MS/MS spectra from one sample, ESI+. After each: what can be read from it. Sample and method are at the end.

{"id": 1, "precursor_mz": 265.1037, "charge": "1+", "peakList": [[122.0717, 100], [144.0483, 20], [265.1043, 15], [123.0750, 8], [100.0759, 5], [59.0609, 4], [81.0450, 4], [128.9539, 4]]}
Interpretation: Fragments with one fitting formula: 122.0717 C6H8N3+, 100.0759 C5H10NO+. No formula scored well. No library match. It comes off at 259 s.

{"id": 2, "precursor_mz": 113.0599, "charge": "1+", "peakList": [[113.0600, 100, "precursor"], [69.0339, 59, "C4H5O+ (loss of C2H4O)"], [72.9375, 27], [71.0295, 12], [90.9479, 10], [62.0243, 4], [83.0606, 4], [68.0499, 3], [96.0809, 3], [70.0656, 3], [86.0714, 3], [70.0373, 3], [86.0603, 2], [82.0140, 2], [91.0013, 2], [72.0811, 2], [69.0702, 2]]}
Interpretation: Tentatively (Hydroxyethyl)methacrylate, C=C(C)C(=O)OCCO (C6H10O3, [M+H-H2O]+). It comes off at 260 s.
Candidates for C6H10O3 [M+H-H2O]+, with the chance of each: 68% (Hydroxyethyl)methacrylate, C=C(C)C(=O)OCCO | 32% none of these

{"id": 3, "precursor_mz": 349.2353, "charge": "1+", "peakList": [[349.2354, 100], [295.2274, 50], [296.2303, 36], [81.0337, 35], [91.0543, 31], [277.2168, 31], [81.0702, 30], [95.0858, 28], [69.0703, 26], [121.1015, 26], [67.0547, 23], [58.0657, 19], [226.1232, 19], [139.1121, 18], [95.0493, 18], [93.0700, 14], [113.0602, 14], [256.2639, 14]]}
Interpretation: Fragments with one fitting formula: 139.1121 C9H15O+, 121.1015 C9H13+, 113.0602 C6H9O2+, 95.0858 C7H11+, 95.0493 C6H7O+, 93.0700 C7H9+, 91.0543 C7H7+, 81.0702 C6H9+, 81.0337 C5H5O+, 69.0703 C5H9+, 67.0547 C5H7+, 58.0657 C3H8N+. Often a marker: 91.0543 (benzyl or tropylium); isomers are possible. No formula scored well. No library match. It comes off at 266 s.

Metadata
Organism or sample type: Homo sapiens
Instrument: Q Exactive
Material form: aqueous
Treatment: omnivore diet
Method: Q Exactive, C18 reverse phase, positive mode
Extract: methanol-water (1:1)
Material: feces
Data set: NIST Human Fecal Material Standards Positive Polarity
